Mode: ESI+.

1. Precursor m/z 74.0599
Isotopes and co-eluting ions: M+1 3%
46.065 4 C2H8N+; 56.049 77 C3H6N+; 57.033 38 C3H5O+; 70.909 4; 74.060 100 C3H8NO+ precursor
-> The ion is C3H8NO+. May be an in-source fragment. (p = 1.00). Retention time: 16.3 min. CE 50.

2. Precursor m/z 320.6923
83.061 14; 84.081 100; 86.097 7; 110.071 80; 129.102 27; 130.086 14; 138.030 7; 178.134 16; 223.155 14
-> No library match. No formula scored well. By mass alone: 110.071 C5H8N3+, 86.097 C5H12N+, 84.081 C5H10N+, 83.061 C4H7N2+. Retention time: 16.3 min. CE 50.

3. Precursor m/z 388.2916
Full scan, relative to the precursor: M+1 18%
84.081 100 C5H10N+; 129.102 17 C6H13N2O+
-> C18H38N5O4+; most likely C18H37N5O4 as [M+H]+. No structure assigned. (p = 0.97). Retention time: 16.4 min. CE 50.
Possible structures for C18H37N5O4 [M+H]+ (probability): lysylleucyllysine, CC(C)CC(NC(=O)C(N)CCCCN)C(=O)NC(CCCCN)C(=O)O: 0.13 | leucyllysyllysine, CC(C)CC(N)C(=O)NC(CCCCN)C(=O)NC(CCCCN)C(=O)O: 0.04 | lysylisoleucyllysine, CCC(C)C(NC(=O)C(N)CCCCN)C(=O)NC(CCCCN)C(=O)O: 0.04 | none of these: 0.79

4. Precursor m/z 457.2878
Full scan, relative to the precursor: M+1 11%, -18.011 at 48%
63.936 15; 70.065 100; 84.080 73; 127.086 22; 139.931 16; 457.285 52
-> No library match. Formula candidates: C27H41N2O2S+ (score 0.11, explains 75%). By mass alone: 127.086 C6H11N2O+, 84.080 C5H10N+, 70.065 C4H8N+. Retention time: 16.4 min. CE 50.

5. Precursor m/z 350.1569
110.071 100 C5H8N3+; 122.072 34 C6H8N3+; 123.907 24; 134.071 29 C7H8N3+; 156.077 68 C6H10N3O2+; 305.012 29
-> [M+H]+ of C14H19N7O4; a weak lead is NCC(=O)NC(Cc1cnc[nH]1)C(=O)NC(Cc1cnc[nH]1)C(=O)O or something close to it. (p = 0.50). Retention time: 16.3 min. CE 50.
Possible structures for C14H19N7O4 [M+H]+ (probability): NCC(=O)NC(Cc1cnc[nH]1)C(=O)NC(Cc1cnc[nH]1)C(=O)O: 0.26 | NC(Cc1cnc[nH]1)C(=O)NCC(=O)NC(Cc1cnc[nH]1)C(=O)O: 0.14 | none of these: 0.60

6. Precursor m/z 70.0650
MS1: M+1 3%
43.054 1 C3H7+; 68.050 1; 70.065 100 C4H8N+ precursor
-> The ion is C4H8N+. (p = 0.99). Retention time: 16.3 min. CE 50.

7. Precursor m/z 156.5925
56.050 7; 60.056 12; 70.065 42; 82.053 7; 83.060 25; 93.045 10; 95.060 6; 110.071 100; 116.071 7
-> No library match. No formula scored well. Retention time: 16.4 min. CE 50.

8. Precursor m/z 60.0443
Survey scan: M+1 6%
41.162 3; 42.034 9 C2H4N+; 43.018 38 C2H3O+; 60.044 100 C2H6NO+ precursor
-> Likely Acetamide, CC(N)=O (C2H5NO, [M+H]+). (p = 0.81). Retention time: 16.4 min. CE 50.
Possible structures for C2H5NO [M+H]+ (probability): Acetamide, CC(N)=O: 0.81 | none of these: 0.19

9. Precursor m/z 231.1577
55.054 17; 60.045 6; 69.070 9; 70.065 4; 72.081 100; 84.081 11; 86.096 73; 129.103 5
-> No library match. No formula scored well. By mass alone: 86.096 C5H12N+, 84.081 C5H10N+, 72.081 C4H10N+, 69.070 C5H9+, 55.054 C4H7+. The spectrum may be mixed. Retention time: 16.3 min. CE 50.

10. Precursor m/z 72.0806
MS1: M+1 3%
55.054 85 C4H7+; 57.057 12; 72.081 100 C4H10N+ precursor
-> The ion is C4H10N+. May be an in-source fragment. (p = 1.00). Retention time: 16.3 min. CE 50.

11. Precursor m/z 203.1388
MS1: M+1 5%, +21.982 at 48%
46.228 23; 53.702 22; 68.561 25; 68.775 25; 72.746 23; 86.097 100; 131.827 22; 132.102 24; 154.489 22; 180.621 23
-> C9H19N2O3+; most likely C9H18N2O3 as [M+H]+. No structure assigned. Some main peaks are unassigned, so the spectrum may be mixed. Retention time: 16.3 min. CE 50.

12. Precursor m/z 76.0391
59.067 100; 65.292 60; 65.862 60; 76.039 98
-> Tentative composition C2H6NO2+. A better scan would help confirm this. Some main peaks are unassigned, so the spectrum may be mixed. Retention time: 16.3 min. CE 50.

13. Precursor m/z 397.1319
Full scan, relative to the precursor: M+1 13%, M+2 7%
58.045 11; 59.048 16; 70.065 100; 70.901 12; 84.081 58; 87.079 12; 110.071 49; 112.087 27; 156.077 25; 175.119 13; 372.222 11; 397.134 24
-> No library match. No formula scored well. By mass alone: 112.087 C5H10N3+, 110.071 C5H8N3+, 84.081 C5H10N+, 70.065 C4H8N+. Retention time: 16.3 min. CE 50.

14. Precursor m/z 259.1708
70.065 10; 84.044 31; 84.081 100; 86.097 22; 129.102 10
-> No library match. No formula scored well. Retention time: 16.3 min. CE 50.

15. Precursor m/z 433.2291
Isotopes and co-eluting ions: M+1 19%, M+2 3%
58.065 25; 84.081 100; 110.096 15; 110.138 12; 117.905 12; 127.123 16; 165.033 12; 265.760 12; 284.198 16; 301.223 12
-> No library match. Formula candidates: C18H33N4O8+ (score 0.48, explains 67%). By mass alone: 110.096 C7H12N+, 84.081 C5H10N+, 58.065 C3H8N+. Retention time: 16.3 min. CE 50.

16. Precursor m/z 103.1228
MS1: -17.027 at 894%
49.712 7; 58.065 10 C3H8N+; 86.096 100 C5H12N+; 97.840 7
-> Likely Cadaverine, NCCCCCN (C5H14N2, [M+H]+). (p = 0.75). Retention time: 16.3 min. CE 50.
Possible structures for C5H14N2 [M+H]+ (probability): Cadaverine, NCCCCCN: 0.75 | none of these: 0.25

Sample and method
MS platform: Thermo Orbitrap Exploris 240
Run type: pooled QC
Sample: material: Bacterial cells
Title: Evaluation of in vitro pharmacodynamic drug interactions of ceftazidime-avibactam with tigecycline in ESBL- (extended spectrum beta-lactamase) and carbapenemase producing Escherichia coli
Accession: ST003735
